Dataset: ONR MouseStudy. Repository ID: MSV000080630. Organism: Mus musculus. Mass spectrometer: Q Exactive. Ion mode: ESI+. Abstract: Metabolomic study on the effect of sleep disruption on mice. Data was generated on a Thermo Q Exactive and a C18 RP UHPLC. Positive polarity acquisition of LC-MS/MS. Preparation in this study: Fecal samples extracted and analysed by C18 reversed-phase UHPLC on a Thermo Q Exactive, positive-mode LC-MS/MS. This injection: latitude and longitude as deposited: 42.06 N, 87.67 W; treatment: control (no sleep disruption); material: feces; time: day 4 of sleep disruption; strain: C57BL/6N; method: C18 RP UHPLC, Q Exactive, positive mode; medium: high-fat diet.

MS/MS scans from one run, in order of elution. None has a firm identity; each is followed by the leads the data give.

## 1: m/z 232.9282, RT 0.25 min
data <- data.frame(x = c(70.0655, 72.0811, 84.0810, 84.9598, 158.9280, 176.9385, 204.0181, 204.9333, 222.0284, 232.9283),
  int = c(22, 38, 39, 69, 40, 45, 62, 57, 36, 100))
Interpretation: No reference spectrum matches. Formula: undetermined. Losses from the precursor: CO to 204.9333, C2H2O3 to 158.9280.

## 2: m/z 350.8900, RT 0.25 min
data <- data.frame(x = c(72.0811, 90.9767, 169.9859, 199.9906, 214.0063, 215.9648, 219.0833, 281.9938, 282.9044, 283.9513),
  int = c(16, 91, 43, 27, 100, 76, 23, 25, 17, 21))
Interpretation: Reads as inorganic or metal-containing ion. A better scan would help confirm this.

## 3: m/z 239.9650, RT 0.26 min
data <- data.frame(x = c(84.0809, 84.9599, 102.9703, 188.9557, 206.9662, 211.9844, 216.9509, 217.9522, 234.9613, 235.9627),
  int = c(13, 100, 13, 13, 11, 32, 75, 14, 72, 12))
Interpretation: Reads as inorganic or metal-containing ion.

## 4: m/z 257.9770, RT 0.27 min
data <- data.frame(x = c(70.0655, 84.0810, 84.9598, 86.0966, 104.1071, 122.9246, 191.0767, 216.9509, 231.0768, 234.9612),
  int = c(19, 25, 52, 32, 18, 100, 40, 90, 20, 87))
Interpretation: Reads as inorganic or metal-containing ion. A better scan would help confirm this.

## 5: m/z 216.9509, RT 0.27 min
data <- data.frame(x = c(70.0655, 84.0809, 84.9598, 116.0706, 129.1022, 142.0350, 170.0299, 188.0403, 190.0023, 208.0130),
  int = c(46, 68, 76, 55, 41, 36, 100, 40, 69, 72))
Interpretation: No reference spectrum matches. Formula: undetermined.

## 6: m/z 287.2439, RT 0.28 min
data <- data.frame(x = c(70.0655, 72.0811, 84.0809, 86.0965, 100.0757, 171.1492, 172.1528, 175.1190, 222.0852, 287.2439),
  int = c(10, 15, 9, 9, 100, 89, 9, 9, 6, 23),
  annotation = c("C4H8N+", "C4H10N+", "C5H10N+", "C5H12N+", "C5H10NO+ (C9H21N3O lost)", "C9H19N2O+ (C5H12N2O lost)", NA, "C6H15N4O2+ (C8H16 lost)", NA, "C14H31N4O2+ precursor"))
Interpretation: Likely N1,N12-Diacetylspermine, CC(=O)NCCCNCCCCNCCCNC(C)=O (C14H30N4O2, [M+H]+). Class: Carboximidic acids and derivatives.
Candidates for C14H30N4O2 [M+H]+, with the chance of each: N1,N12-Diacetylspermine, CC(=O)NCCCNCCCCNCCCNC(C)=O (0.71) | other (0.29)

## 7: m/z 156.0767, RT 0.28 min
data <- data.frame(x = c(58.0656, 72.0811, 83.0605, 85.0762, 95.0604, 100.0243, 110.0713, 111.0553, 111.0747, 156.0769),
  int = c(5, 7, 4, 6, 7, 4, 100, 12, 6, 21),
  annotation = c("C3H8N+ (C3H2N2O2 lost)", "C4H10N+ (C2N2O2 lost)", "C4H7N2+ (C2H3NO2 lost)", "C4H9N2+ (C2HNO2 lost)", "C5H7N2+ (CH3NO2 lost)", NA, "C5H8N3+ histidine immonium", "C5H7N2O+ (CH3NO lost)", NA, "C6H10N3O2+ precursor"))
Interpretation: Likely histidine, NC(Cc1c[nH]cn1)C(=O)O (C6H9N3O2, [M+H]+). Class: Carboxylic acids and derivatives.
Candidates for C6H9N3O2 [M+H]+, with the chance of each: histidine, NC(Cc1c[nH]cn1)C(=O)O (0.80) | other (0.20)

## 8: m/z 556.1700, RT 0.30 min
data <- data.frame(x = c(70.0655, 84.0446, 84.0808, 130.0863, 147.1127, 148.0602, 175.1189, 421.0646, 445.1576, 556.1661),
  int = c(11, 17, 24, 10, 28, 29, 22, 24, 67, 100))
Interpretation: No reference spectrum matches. Formula: undetermined. By mass alone: 147.1127 C6H15N2O2+, 84.0808 C5H10N+, 84.0446 C4H6NO+, 70.0655 C4H8N+. Possible markers: 84.0808 (lysine or pipecolate immonium), 84.0446 (glutamate or glutamine fragment), 70.0655 (proline immonium).

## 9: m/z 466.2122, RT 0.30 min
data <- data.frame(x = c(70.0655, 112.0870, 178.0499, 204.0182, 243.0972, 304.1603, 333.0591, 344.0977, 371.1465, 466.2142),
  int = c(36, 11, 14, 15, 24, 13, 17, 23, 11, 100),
  annotation = c("C4H8N+", "C5H10N3+", "C9H8NO3+", NA, "C10H15N2O5+", "C11H22N5O5+ (C6H10O5 lost)", NA, "C14H18NO9+ (C3H14N4O lost)", "C16H23N2O8+ (CH9N3O2 lost)", "C17H32N5O10+ precursor"))
Interpretation: Likely formula C17H31N5O10 ([M+H]+, ion C17H32N5O10+). A better scan would help confirm this.
Candidates for C17H31N5O10 [M+H]+, with the chance of each: N=C(N)NCCCC(NCC(=O)C(O)C(O)C(O)CO)C(=O)NC(CCC(=O)O)C(=O)O (in silico) (0.07) | NC(N)=NCCCC(NCC1(O)OCC(O)C(O)C1O)C(=O)NC(CCC(=O)O)C(=O)O (in silico) (0.05) | other (0.88)

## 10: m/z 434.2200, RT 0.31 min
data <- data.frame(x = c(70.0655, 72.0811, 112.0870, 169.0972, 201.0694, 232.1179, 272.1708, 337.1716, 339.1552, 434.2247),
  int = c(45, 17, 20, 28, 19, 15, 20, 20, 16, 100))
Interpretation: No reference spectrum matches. Formula: undetermined. By mass alone: 72.0811 C4H10N+, 70.0655 C4H8N+. Possible markers: 70.0655 (proline immonium).

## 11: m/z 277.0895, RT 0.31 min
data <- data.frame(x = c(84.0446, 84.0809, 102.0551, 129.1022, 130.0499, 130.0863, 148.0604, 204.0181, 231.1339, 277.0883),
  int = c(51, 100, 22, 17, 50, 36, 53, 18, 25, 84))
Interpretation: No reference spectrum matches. Formula: undetermined. By mass alone: 130.0499 C5H8NO3+, 102.0551 C4H8NO2+, 84.0809 C5H10N+, 84.0446 C4H6NO+. Possible markers: 84.0809 (lysine or pipecolate immonium), 84.0446 (glutamate or glutamine fragment).

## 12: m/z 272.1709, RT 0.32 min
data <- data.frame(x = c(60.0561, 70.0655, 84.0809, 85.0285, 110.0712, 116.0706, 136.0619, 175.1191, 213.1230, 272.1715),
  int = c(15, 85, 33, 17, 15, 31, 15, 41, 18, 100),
  annotation = c(NA, "C4H8N+", "C5H10N+ (C6H12N4O3 lost)", "C4H5O2+ (C7H17N5O lost)", "C5H8N3+ (C6H14N2O3 lost)", "C5H10NO2+ (C6H12N4O lost)", "C5H6N5+ (C6H16O3 lost)", "C6H15N4O2+ (C5H7NO lost)", "C10H17N2O3+ (CH5N3 lost)", "C11H22N5O3+ precursor"))
Interpretation: [M+H]+ of C11H21N5O3; probably Prolylarginine, N=C(N)NCCCC(NC(=O)C1CCCN1)C(=O)O or a near isomer. Class: Carboxylic acids and derivatives.
Candidates for C11H21N5O3 [M+H]+, with the chance of each: NC(N)=NCCCC(N)C(=O)N1CCCC1C(=O)O (0.26) | Prolylarginine, N=C(N)NCCCC(NC(=O)C1CCCN1)C(=O)O (0.11) | other (0.63)

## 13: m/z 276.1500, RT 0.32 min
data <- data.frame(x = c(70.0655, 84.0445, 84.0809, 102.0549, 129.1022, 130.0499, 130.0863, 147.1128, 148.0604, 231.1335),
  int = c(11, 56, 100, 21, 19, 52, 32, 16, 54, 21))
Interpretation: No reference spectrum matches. Formula: undetermined. By mass alone: 147.1128 C6H15N2O2+, 84.0809 C5H10N+, 70.0655 C4H8N+. Possible markers: 84.0809 (lysine or pipecolate immonium).

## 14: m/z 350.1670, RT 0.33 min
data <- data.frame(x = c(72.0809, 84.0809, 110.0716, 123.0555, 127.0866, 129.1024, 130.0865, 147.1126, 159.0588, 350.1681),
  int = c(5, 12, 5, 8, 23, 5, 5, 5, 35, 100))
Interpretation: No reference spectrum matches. Formula: undetermined. By mass alone: 147.1126 C6H15N2O2+, 84.0809 C5H10N+, 72.0809 C4H10N+. Possible markers: 84.0809 (lysine or pipecolate immonium).

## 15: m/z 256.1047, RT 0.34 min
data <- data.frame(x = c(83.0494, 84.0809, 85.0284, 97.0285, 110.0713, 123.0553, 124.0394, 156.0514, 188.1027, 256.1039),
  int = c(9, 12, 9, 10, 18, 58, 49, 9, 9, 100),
  annotation = c("C5H7O+ (C4H7N5O3 lost)", "C5H10N+ (C4H4N4O4 lost)", "C4H5O2+ (C5H9N5O2 lost)", "C5H5O2+ (C4H9N5O2 lost)", "C5H8N3+ (C4H6N2O4 lost)", "C6H7N2O+ (C3H7N3O3 lost)", "C6H6NO2+ (C3H8N4O2 lost)", NA, "C7H14N3O3+ (C2N2O lost)", "C9H14N5O4+ precursor"))
Interpretation: Ion formula probably C9H14N5O4+.

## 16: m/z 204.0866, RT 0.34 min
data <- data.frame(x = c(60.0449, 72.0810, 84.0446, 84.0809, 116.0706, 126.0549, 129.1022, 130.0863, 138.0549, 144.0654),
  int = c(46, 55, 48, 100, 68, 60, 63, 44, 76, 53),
  annotation = c("C2H6NO+ (C6H8O4 lost)", "C4H10N+ (C4H4O5 lost)", "C4H6NO+ (C4H8O4 lost)", "C5H10N+ (C3H4O5 lost)", "C5H10NO2+ (C3H4O3 lost)", "C6H8NO2+ (C2H6O3 lost)", NA, "C6H12NO2+ (C2H2O3 lost)", "C7H8NO2+ (CH6O3 lost)", "C6H10NO3+ (C2H4O2 lost)"))
Interpretation: Tentatively N-acetylglucosamine, CC(=O)NC1C(O)OC(CO)C(O)C1O or a related isomer (C8H15NO6, [M+H-H2O]+). Class: Organooxygen compounds.
Candidates, with the chance of each: N-acetylglucosamine, CC(=O)NC1C(O)OC(CO)C(O)C1O as [M+H-H2O]+ (0.36) | CC1=NC2C(O1)OC(CO)C(O)C2O as [M+H]+ (0.07) | N-Acetyl-D-Mannosamine, CC(=O)NC(C=O)C(O)C(O)C(O)CO as [M+H-H2O]+ (0.05) | other (0.52)

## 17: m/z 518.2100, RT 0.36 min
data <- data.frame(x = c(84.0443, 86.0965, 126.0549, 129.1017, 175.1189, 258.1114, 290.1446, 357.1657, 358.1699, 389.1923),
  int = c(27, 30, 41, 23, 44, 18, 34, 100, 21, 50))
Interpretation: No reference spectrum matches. Formula: undetermined. By mass alone: 86.0965 C5H12N+, 84.0443 C4H6NO+. Possible markers: 84.0443 (glutamate or glutamine fragment).

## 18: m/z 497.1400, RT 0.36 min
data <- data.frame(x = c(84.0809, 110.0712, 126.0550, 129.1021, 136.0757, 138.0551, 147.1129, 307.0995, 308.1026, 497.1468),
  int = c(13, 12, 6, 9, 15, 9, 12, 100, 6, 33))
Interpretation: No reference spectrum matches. Formula: undetermined. By mass alone: 84.0809 C5H10N+.

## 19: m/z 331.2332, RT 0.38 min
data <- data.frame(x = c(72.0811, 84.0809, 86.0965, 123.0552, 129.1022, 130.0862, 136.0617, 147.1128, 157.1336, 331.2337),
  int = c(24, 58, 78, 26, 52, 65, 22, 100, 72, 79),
  annotation = c("C4H10N+", "C5H10N+", "C5H12N+", "C6H7N2O+", "C6H13N2O+", "C6H12NO2+", NA, "C6H15N2O2+ (C9H16N2O2 lost)", "C8H17N2O+ (C7H14N2O3 lost)", "C15H31N4O4+ precursor"))
Interpretation: Tentatively alanylisoleucyllysine, CCC(C)C(NC(=O)C(C)N)C(=O)NC(CCCCN)C(=O)O or a related isomer (C15H30N4O4, [M+H]+). Class: Polypeptides.
Candidates for C15H30N4O4 [M+H]+, with the chance of each: alanylisoleucyllysine, CCC(C)C(NC(=O)C(C)N)C(=O)NC(CCCCN)C(=O)O (0.08) | alanylleucyllysine, CC(C)CC(NC(=O)C(C)N)C(=O)NC(CCCCN)C(=O)O (0.06) | other (0.86)

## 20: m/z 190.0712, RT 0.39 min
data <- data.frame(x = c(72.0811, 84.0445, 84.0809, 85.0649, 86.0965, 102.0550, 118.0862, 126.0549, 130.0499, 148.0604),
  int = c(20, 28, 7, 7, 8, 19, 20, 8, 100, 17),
  annotation = c("C4H10N+ (C3H2O5 lost)", "C4H6NO+ (C3H6O4 lost)", "C5H10N+ (C2H2O5 lost)", "C5H9O+ (C2H3NO4 lost)", NA, "C4H8NO2+ (C3H4O3 lost)", "C5H12NO2+ (C2O3 lost)", "C6H8NO2+ (CH2O2 + H2O lost)", "C5H8NO3+ (C2H4O2 lost)", "C5H10NO4+ (C2H2O lost)"))
Interpretation: Likely N-acetyl-dl-glutamic acid, CC(=O)NC(CCC(=O)O)C(=O)O (C7H11NO5, [M+H]+). Class: Carboxylic acids and derivatives.
Candidates for C7H11NO5 [M+H]+, with the chance of each: N-acetyl-dl-glutamic acid, CC(=O)NC(CCC(=O)O)C(=O)O (0.85) | other (0.15)

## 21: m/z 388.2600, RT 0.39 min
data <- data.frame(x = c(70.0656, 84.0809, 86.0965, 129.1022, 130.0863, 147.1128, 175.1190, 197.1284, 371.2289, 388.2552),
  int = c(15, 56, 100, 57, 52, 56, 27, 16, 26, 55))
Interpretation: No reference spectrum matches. Tentative formulas, best first: C22H34N3O3+ (86% of fragment height). Top candidate: [M+H]+ of C22H33N3O3. If C22H34N3O3+: fragment formulas: 197.1284 C10H17N2O2+, 147.1128 C6H15N2O2+, 130.0863 C6H12NO2+, 129.1022 C6H13N2O+, 86.0965 C5H12N+, 84.0809 C5H10N+, 70.0656 C4H8N+.

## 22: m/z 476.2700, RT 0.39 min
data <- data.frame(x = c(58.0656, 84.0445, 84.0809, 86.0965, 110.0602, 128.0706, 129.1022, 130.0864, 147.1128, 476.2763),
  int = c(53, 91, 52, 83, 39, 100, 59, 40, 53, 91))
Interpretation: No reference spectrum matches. Formula: undetermined. By mass alone: 147.1128 C6H15N2O2+, 86.0965 C5H12N+, 84.0809 C5H10N+, 84.0445 C4H6NO+, 58.0656 C3H8N+. Possible markers: 86.0965 (leucine or isoleucine immonium), 84.0809 (lysine or pipecolate immonium), 84.0445 (glutamate or glutamine fragment).

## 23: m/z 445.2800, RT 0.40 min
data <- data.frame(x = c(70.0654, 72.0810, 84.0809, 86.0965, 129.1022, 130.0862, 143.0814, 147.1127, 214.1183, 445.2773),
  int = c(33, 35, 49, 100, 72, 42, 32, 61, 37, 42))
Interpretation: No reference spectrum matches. Tentative formulas, best first: C24H37N4O4+ (97% of fragment height). By mass alone: 147.1127 C6H15N2O2+, 143.0814 C6H11N2O2+, 86.0965 C5H12N+, 84.0809 C5H10N+, 72.0810 C4H10N+, 70.0654 C4H8N+. Possible markers: 84.0809 (lysine or pipecolate immonium), 70.0654 (proline immonium).

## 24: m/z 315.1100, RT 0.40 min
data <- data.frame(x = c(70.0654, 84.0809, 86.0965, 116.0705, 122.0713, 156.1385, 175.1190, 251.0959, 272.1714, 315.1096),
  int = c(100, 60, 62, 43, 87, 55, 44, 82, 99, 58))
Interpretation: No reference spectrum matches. Formula: undetermined. By mass alone: 116.0705 C5H10NO2+, 86.0965 C5H12N+, 84.0809 C5H10N+, 70.0654 C4H8N+. Possible markers: 86.0965 (leucine or isoleucine immonium), 84.0809 (lysine or pipecolate immonium), 70.0654 (proline immonium).

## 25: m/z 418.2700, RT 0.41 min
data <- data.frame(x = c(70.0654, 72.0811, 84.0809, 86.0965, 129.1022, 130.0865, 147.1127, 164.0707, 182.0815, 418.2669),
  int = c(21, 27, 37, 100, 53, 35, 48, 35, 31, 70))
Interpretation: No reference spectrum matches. Tentative formulas, best first: C23H36N3O4+ (88% of fragment height). By mass alone: 147.1127 C6H15N2O2+, 86.0965 C5H12N+, 84.0809 C5H10N+, 72.0811 C4H10N+, 70.0654 C4H8N+. Possible markers: 86.0965 (leucine or isoleucine immonium), 84.0809 (lysine or pipecolate immonium), 70.0654 (proline immonium).

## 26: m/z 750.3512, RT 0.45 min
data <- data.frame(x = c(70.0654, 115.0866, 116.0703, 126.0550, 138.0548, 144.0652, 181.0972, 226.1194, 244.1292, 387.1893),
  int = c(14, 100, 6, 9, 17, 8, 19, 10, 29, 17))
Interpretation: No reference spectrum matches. Formula: undetermined. By mass alone: 144.0652 C6H10NO3+, 116.0703 C5H10NO2+, 115.0866 C5H11N2O+, 70.0654 C4H8N+.

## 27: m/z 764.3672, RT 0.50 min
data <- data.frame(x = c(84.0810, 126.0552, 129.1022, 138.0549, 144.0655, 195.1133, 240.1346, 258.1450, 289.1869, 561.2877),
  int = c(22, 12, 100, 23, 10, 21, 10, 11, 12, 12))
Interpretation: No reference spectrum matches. Formula: undetermined. Losses from the precursor: C8H13NO5 to 561.2877. By mass alone: 144.0655 C6H10NO3+, 84.0810 C5H10N+. Possible markers: 84.0810 (lysine or pipecolate immonium).

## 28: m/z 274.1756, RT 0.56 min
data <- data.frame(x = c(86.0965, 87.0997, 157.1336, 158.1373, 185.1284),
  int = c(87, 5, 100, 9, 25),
  annotation = c("C5H12N+ (C7H12N2O4 lost)", NA, "C8H17N2O+ (C4H7NO3 lost)", NA, "C9H17N2O2+ (C3H7NO2 lost)"))
Interpretation: Likely formula C12H23N3O4 ([M+H]+, ion C12H24N3O4+). Class: Polypeptides.
Candidates for C12H23N3O4 [M+H]+, with the chance of each: Ile-Ala-Ala, CCC(C)C(N)C(=O)NC(C)C(=O)NC(C)C(=O)O (0.13) | Leu-Ala-Ala, CC(C)CC(N)C(=O)NC(C)C(=O)NC(C)C(=O)O (0.07) | Ala-Ile-Ala, CCC(C)C(NC(=O)C(C)N)C(=O)NC(C)C(=O)O (0.05) | Ala-Leu-Ala, CC(C)CC(NC(=O)C(C)N)C(=O)NC(C)C(=O)O (0.03) | other (0.72)

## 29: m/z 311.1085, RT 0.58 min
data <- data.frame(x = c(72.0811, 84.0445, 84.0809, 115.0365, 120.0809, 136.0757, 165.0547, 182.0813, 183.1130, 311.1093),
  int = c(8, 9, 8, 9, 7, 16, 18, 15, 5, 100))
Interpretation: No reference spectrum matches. Formula: undetermined. By mass alone: 84.0809 C5H10N+, 84.0445 C4H6NO+, 72.0811 C4H10N+. Possible markers: 84.0809 (lysine or pipecolate immonium), 84.0445 (glutamate or glutamine fragment).

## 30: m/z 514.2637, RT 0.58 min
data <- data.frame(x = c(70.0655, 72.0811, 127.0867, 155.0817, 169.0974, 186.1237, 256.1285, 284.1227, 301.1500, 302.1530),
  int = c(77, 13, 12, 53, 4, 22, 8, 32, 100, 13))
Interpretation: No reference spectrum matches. Formula: undetermined. By mass alone: 72.0811 C4H10N+, 70.0655 C4H8N+. Possible markers: 70.0655 (proline immonium).

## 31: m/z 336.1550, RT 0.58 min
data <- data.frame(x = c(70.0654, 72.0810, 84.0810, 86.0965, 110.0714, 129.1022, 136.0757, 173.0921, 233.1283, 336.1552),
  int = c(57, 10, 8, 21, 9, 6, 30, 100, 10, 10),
  annotation = c("C4H8N+", "C4H10N+", "C5H10N+", "C5H12N+", "C5H8N3+", "C6H13N2O+", "C8H10NO+", "C7H13N2O3+ (C9H9NO2 lost)", "C13H17N2O2+ (C3H5NO3 lost)", "C16H22N3O5+ precursor"))
Interpretation: [M+H]+ of C16H21N3O5; probably Tyr-Pro-Gly, NC(Cc1ccc(O)cc1)C(=O)N1CCCC1C(=O)NCC(=O)O or a near isomer. Class: Carboxylic acids and derivatives.
Candidates for C16H21N3O5 [M+H]+, with the chance of each: Tyr-Pro-Gly, NC(Cc1ccc(O)cc1)C(=O)N1CCCC1C(=O)NCC(=O)O (0.70) | other (0.30)

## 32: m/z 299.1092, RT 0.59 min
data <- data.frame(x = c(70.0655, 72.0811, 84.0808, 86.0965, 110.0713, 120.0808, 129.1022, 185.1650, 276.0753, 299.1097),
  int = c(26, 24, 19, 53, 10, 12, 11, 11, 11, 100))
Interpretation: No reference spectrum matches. Formula: undetermined. By mass alone: 86.0965 C5H12N+, 84.0808 C5H10N+, 72.0811 C4H10N+, 70.0655 C4H8N+. Possible markers: 86.0965 (leucine or isoleucine immonium), 84.0808 (lysine or pipecolate immonium), 70.0655 (proline immonium).

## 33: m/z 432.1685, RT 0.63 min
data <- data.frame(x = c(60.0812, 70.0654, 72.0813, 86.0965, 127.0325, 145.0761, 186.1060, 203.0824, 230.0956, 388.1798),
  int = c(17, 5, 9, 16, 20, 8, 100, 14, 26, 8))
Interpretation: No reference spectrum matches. Formula: undetermined. By mass alone: 145.0761 C9H9N2+, 86.0965 C5H12N+, 72.0813 C4H10N+, 70.0654 C4H8N+, 60.0812 C3H10N+. Possible markers: 86.0965 (leucine or isoleucine immonium).

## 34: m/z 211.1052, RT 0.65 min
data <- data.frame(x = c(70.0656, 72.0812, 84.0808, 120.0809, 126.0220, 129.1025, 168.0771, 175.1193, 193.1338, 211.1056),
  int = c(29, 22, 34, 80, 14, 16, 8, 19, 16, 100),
  annotation = c("C4H8N+ (C4H8NNaO3 lost)", "C4H10N+ (C4H6NNaO3 lost)", "C5H10N+ (C3H6NNaO3 lost)", "C8H10N+ (H6NNaO3 lost)", NA, "C6H13N2O+ (C2H3NaO2 lost)", NA, NA, NA, "C8H16N2NaO3+ precursor"))
Interpretation: Ion formula probably C8H16N2NaO3+. Class: Carboxylic acids and derivatives.
Candidates for C8H16N2O3 [M+Na]+, with the chance of each: N-alpha-acetyllysine, CC(=O)NC(CCCCN)C(=O)O (0.21) | other (0.79)
